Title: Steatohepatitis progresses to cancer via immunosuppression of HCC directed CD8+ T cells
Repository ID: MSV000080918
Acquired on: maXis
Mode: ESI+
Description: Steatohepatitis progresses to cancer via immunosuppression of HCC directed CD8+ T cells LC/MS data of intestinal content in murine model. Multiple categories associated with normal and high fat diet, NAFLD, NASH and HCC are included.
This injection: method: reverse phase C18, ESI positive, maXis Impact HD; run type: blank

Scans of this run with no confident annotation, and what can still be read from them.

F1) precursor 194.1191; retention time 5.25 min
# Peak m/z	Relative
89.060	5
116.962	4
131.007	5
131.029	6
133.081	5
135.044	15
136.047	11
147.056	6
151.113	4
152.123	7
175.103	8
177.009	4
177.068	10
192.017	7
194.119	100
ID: Tentative composition C11H16NO2+. A better scan would help confirm this.

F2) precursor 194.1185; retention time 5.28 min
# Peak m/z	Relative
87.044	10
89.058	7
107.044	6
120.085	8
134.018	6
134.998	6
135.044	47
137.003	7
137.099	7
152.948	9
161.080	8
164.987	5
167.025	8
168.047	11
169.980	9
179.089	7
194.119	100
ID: Tentative composition C11H16NO2+. A better scan would help confirm this.

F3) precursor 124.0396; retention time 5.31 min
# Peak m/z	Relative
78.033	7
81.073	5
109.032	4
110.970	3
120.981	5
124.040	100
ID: Likely formula C6H5NO2 ([M+H]+, ion C6H6NO2+).

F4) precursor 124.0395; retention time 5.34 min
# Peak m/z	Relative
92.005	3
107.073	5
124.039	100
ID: Composition C6H6NO2+; not identified further. A better scan would help confirm this.

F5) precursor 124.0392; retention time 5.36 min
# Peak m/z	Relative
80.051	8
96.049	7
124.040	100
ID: [M+H]+ of C6H5NO2; a weak lead is nicotinic acid, O=C(O)c1cccnc1 or something close to it. Likely class: Pyridines and derivatives. Confidence 0.53.
Chance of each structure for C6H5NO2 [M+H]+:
  0.38 nicotinic acid, O=C(O)c1cccnc1
  0.10 Isonicotinic acid, O=C(O)c1ccncc1
  0.52 other
Peak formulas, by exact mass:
  80.051 C5H6N+
  124.040 C6H6NO2+ precursor

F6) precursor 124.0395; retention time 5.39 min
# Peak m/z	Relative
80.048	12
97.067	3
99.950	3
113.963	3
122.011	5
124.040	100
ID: Likely formula C6H5NO2 ([M+H]+, ion C6H6NO2+).

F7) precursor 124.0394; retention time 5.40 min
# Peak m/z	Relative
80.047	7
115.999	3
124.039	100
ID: Composition C6H6NO2+; not identified further. A better scan would help confirm this.

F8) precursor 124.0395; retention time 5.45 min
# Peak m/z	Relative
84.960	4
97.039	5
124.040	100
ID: Tentative composition C6H6NO2+. A better scan would help confirm this.

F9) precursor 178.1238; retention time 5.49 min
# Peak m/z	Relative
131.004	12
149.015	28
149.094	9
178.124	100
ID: Tentative composition C11H16NO+. A better scan would help confirm this.

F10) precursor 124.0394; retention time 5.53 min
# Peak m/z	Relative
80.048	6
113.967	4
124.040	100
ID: [M+H]+ of C6H5NO2; probably nicotinic acid, O=C(O)c1cccnc1 or a near isomer. Likely class: Pyridines and derivatives. Confidence 0.70.
Chance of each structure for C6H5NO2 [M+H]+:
  0.40 nicotinic acid, O=C(O)c1cccnc1
  0.08 Isonicotinic acid, O=C(O)c1ccncc1
  0.52 other
Peak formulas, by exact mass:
  80.048 C5H6N+
  124.040 C6H6NO2+ precursor

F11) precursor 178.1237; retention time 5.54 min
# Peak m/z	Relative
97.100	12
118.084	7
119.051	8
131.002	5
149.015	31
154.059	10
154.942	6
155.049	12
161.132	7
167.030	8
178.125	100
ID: Tentative composition C11H16NO+. A better scan would help confirm this.

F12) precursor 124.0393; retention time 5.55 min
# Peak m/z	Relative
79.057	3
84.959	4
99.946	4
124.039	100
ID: Composition C6H6NO2+; not identified further. A better scan would help confirm this.

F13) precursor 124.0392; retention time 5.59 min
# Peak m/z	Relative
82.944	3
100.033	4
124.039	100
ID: Composition C6H6NO2+; not identified further. A better scan would help confirm this.

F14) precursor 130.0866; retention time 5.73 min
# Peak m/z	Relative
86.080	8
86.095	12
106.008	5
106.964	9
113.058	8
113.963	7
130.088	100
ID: Tentative composition C6H12NO2+.

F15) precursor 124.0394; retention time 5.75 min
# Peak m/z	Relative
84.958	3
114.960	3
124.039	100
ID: Tentative composition C6H6NO2+. A better scan would help confirm this.

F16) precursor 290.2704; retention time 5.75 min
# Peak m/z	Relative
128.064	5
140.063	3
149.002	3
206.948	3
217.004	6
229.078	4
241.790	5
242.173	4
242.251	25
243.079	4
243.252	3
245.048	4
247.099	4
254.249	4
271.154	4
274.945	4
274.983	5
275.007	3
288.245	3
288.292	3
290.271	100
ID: Tentative composition C16H36NO3+. A better scan would help confirm this.

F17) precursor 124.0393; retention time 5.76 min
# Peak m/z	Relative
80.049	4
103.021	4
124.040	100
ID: [M+H]+ of C6H5NO2, probably nicotinic acid, O=C(O)c1cccnc1. A better scan would help confirm this. Confidence 0.74.
Chance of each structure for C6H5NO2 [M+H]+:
  0.74 nicotinic acid, O=C(O)c1cccnc1
  0.26 other
Peak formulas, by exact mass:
  80.049 C5H6N+
  124.040 C6H6NO2+ precursor

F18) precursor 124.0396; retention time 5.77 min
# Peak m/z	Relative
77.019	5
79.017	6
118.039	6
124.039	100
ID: Tentative composition C6H6NO2+. A better scan would help confirm this.

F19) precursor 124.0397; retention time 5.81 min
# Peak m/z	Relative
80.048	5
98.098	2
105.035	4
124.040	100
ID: Composition C6H6NO2+; not identified further. A better scan would help confirm this.

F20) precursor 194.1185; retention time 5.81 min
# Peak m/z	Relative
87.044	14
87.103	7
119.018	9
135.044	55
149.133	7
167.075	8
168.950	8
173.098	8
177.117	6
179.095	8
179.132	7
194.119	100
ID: Likely formula C11H15NO2 ([M+H]+, ion C11H16NO2+). A better scan would help confirm this. Confidence 0.85.
Peak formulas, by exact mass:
  87.044 C4H7O2+
  135.044 C8H7O2+
  194.119 C11H16NO2+ precursor

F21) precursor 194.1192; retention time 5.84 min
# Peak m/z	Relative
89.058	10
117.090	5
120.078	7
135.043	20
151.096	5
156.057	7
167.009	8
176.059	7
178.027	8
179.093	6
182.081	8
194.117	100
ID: Tentative composition C11H16NO2+. A better scan would help confirm this.

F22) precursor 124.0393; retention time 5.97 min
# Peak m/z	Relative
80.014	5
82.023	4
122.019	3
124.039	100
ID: Tentative composition C6H6NO2+.
